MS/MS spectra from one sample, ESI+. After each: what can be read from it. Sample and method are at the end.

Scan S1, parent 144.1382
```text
{100.112, 100} "C6H14N+ (loss of C2H4O)"
{58.065, 98} "C3H8N+ (loss of C5H10O)"
{72.081, 94} "C4H10N+ (loss of C4H8O)"
{74.096, 43} "C4H12N+ (loss of C4H6O)"
{98.096, 24} "C6H12N+ (loss of C2H6O)"
{144.138, 23} "C8H18NO+ precursor"
{86.096, 23} "C5H12N+ (loss of C3H6O)"
{55.054, 15} "C4H7+ (loss of C4H11NO)"
{56.049, 12} "C3H6N+ (loss of C5H12O)"
{70.065, 12} "C4H8N+ (loss of C4H10O)"
{62.929, 12}
{60.044, 10} "C2H6NO+ (loss of C6H12)"
{81.070, 9} "C6H9+ (loss of C2H9NO)"
{61.928, 9}
```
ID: Likely formula C8H17NO ([M+H]+, ion C8H18NO+). Estimated probability 0.89. Elutes at 1093 s.
Candidates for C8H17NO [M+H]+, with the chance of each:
3-(diethylamino)butan-2-one, CCN(CC)C(C)C(C)=O: 0.26
something else: 0.74

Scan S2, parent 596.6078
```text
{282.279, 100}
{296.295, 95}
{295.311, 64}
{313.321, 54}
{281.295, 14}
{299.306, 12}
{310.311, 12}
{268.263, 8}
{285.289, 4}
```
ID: Formula candidates: C37H78N3O2+, score 0.26. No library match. Elutes at 1094 s.

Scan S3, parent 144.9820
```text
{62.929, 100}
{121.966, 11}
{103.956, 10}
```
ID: Reads as inorganic or metal-containing ion. Estimated probability 0.80. Elutes at 1094 s.

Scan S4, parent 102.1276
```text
{58.065, 100} "C3H8N+ (loss of C3H8)"
{74.097, 63} "C4H12N+ (loss of C2H4)"
{102.128, 51} "C6H16N+ precursor"
{72.081, 18} "C4H10N+ (loss of C2H6)"
```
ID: [M+H]+ of C6H15N, probably Triethylamine, CCN(CC)CC. Likely class: Organonitrogen compounds. Estimated probability 0.81. Elutes at 1095 s.
Candidates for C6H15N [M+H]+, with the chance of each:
Triethylamine, CCN(CC)CC: 0.81
something else: 0.19

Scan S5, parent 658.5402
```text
{277.180, 100} "C17H25O3+"
{89.059, 50}
{137.059, 33} "C8H9O2+"
{133.086, 23}
{249.184, 19} "C16H25O2+"
{81.069, 14} "C6H9+"
{231.175, 13} "C16H23O+"
{203.179, 8} "C15H23+"
{295.188, 7}
{121.101, 7} "C9H13+"
{149.132, 5} "C11H17+"
{111.044, 4} "C6H7O2+"
{95.085, 4} "C7H11+"
```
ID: Ion formula probably C41H72NO5+. Estimated probability 0.51. Elutes at 1100 s.

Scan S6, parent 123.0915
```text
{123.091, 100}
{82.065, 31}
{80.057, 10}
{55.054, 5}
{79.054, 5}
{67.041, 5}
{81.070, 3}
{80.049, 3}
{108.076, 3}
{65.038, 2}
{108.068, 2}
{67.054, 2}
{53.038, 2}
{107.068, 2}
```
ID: Fragments with one fitting formula: 82.065 C5H8N+, 81.070 C6H9+, 80.049 C5H6N+, 79.054 C6H7+, 67.054 C5H7+, 65.038 C5H5+, 55.054 C4H7+, 53.038 C4H5+. No confident formula. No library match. Elutes at 1103 s.

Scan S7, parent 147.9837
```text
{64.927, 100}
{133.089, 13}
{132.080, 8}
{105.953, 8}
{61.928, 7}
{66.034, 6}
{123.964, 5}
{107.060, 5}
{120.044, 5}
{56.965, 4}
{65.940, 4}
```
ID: Reads as inorganic or metal-containing ion. Estimated probability 0.80. Elutes at 1108 s.

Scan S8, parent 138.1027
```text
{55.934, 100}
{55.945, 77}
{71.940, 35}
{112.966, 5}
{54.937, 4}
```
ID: Likely formula C7H11N3 ([M+H]+, ion C7H12N3+). Much of the strong signal is not assigned to this ion. Elutes at 1108 s.

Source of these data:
Organism: Piper
Instrument: Orbitrap ID-X
Study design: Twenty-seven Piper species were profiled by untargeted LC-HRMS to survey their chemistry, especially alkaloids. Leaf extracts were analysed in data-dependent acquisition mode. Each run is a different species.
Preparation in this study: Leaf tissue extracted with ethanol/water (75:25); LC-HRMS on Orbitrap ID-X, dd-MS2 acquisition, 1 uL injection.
This injection: method: LC-HRMS Orbitrap ID-X, dd-MS2, 1 uL injection; material: leaf; extract: ethanol/water 75:25
Project: Piper Plants LC-HRMS Screening
